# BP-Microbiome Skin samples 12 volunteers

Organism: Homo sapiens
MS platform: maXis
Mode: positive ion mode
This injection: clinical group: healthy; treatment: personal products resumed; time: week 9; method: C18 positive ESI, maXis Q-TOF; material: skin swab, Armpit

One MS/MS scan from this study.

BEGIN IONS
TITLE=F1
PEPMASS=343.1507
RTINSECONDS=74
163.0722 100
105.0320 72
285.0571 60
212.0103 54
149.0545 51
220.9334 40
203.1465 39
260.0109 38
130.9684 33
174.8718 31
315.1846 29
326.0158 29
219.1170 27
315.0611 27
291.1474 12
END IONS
Tentative composition C20H23O5+. A better scan would help confirm this. Much of the strong signal is not assigned to this ion.
